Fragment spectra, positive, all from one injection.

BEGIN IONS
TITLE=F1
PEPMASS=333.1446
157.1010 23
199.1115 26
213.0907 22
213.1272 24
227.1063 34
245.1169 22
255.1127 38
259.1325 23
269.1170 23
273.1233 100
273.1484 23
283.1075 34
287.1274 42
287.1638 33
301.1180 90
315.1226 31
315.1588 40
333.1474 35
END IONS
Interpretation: Best ion formula, uncertain: C17H21N2O5+. This spectrum alone may not be enough to confirm it. (p = 0.78). Observed at 5.8 min.
Peak formulas, by exact mass: m/z 157.1010 C12H13+ loss of C5H8N2O5 | m/z 199.1115 C14H15O+ loss of C3H6N2O4 | m/z 213.0907 C14H13O2+ loss of C3H8N2O3 | m/z 213.1272 C15H17O+ loss of C2H4N2O4 | m/z 227.1063 C15H15O2+ loss of C2H6N2O3 | m/z 245.1169 C15H17O3+ loss of C2H4N2O2 | m/z 255.1127 C15H15N2O2+ loss of C2H6O3 | m/z 259.1325 C16H19O3+ loss of CH2N2O2 | m/z 273.1233 C15H17N2O3+ loss of C2H4O2 | m/z 283.1075 C16H15N2O3+ loss of CH6O2 | m/z 301.1180 C16H17N2O4+ loss of CH4O | m/z 333.1474 C17H21N2O5+ precursor

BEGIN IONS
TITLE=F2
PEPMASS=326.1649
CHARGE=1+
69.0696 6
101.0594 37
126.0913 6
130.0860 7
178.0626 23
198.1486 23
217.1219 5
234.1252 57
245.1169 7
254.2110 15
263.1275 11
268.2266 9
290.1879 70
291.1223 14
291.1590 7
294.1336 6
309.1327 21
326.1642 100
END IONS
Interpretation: Mass differences fit HCl to 290.1879. Fragments with one fitting formula: 130.0860 C6H12NO2+, 126.0913 C7H12NO+, 101.0594 C5H9O2+, 69.0696 C5H9+. No confident formula. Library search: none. Observed at 5.9 min.

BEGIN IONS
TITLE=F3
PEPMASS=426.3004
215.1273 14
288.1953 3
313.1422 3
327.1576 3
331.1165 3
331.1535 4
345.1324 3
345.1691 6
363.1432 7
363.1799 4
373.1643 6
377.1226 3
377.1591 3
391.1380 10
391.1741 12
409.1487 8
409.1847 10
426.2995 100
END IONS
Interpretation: No confident formula. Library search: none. Observed at 6.0 min.

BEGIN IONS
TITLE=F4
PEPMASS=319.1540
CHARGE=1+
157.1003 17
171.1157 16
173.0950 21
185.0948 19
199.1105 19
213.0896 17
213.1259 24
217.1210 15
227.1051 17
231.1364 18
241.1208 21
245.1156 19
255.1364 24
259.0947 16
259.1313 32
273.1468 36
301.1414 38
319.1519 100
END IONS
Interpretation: Composition C18H23O5+; not identified further. (p = 1.00). Observed at 6.0 min.
Peak formulas, by exact mass: m/z 157.1003 C12H13+ loss of C6H10O5 | m/z 171.1157 C13H15+ loss of C5H8O5 | m/z 173.0950 C12H13O+ loss of C6H10O4 | m/z 185.0948 C13H13O+ loss of C5H10O4 | m/z 199.1105 C14H15O+ loss of C4H8O4 | m/z 213.0896 C14H13O2+ loss of C4H10O3 | m/z 217.1210 C14H17O2+ loss of C4H6O3 | m/z 319.1519 C18H23O5+ precursor

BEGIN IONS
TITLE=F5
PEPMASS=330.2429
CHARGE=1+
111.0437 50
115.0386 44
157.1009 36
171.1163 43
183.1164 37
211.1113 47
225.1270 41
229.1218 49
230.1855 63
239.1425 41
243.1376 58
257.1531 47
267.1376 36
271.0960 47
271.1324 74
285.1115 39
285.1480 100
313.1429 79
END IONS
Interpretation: Fragments with one fitting formula: 171.1163 C13H15+, 157.1009 C12H13+, 115.0386 C5H7O3+, 111.0437 C6H7O2+. No confident formula. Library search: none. Observed at 6.0 min.

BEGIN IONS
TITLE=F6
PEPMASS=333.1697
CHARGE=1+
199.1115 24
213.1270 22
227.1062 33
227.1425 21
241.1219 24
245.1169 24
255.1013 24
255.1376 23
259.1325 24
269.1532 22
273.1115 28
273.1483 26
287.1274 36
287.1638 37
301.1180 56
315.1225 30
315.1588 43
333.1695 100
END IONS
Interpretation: Composition C19H25O5+; not identified further. (p = 0.99). Observed at 6.1 min.
Peak formulas, by exact mass: m/z 199.1115 C14H15O+ loss of C5H10O4 | m/z 213.1270 C15H17O+ loss of C4H8O4 | m/z 227.1062 C15H15O2+ loss of C4H10O3 | m/z 227.1425 C16H19O+ loss of C3H6O4 | m/z 241.1219 C16H17O2+ loss of C3H8O3 | m/z 245.1169 C15H17O3+ loss of C4H8O2 | m/z 255.1013 C16H15O3+ loss of C3H10O2 | m/z 255.1376 C17H19O2+ loss of C2H6O3 | m/z 259.1325 C16H19O3+ loss of C3H6O2 | m/z 269.1532 C18H21O2+ loss of CH2O2 + H2O | m/z 273.1115 C16H17O4+ loss of C3H8O | m/z 273.1483 C17H21O3+ loss of C2H4O2 | m/z 287.1274 C17H19O4+ loss of C2H6O | m/z 287.1638 C18H23O3+ loss of CH2O2 | m/z 315.1588 C19H23O4+ loss of H2O | m/z 333.1695 C19H25O5+ precursor

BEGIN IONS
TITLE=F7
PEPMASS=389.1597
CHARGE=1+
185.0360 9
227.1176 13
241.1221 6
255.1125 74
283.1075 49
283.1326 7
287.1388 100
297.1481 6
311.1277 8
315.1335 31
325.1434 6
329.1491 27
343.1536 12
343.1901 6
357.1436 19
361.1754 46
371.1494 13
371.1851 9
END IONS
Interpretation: Composition C21H25O7+; not identified further. This scan alone may not settle the call. Much of the strong signal is not assigned to this ion. Observed at 6.1 min.

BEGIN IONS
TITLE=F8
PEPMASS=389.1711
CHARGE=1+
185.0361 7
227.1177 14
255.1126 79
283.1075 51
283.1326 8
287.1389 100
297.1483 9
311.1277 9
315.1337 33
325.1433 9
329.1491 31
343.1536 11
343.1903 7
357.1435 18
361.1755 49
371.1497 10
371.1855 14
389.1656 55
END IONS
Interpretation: Mass differences fit CO to 361.1755, CH4O to 357.1435, C2H4O2 to 329.1491, C6H10O5 to 227.1177. Candidate ion formulas, none certain: C20H25N2O6+ (80% of fragment height). The first would be C20H24N2O6 as [M+H]+. Assuming C20H25N2O6+: fragments: 361.1755 C19H25N2O5+, 357.1435 C19H21N2O5+, 329.1491 C18H21N2O4+, 315.1337 C17H19N2O4+, 311.1277 C19H19O4+, 297.1483 C19H21O3+, 287.1389 C16H19N2O3+, 283.1326 C18H19O3+, 283.1075 C16H15N2O3+, 255.1126 C15H15N2O2+, 227.1177 C14H15N2O+. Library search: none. Observed at 6.2 min.

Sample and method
Instrument: Orbitrap Fusion Lumos
Preparation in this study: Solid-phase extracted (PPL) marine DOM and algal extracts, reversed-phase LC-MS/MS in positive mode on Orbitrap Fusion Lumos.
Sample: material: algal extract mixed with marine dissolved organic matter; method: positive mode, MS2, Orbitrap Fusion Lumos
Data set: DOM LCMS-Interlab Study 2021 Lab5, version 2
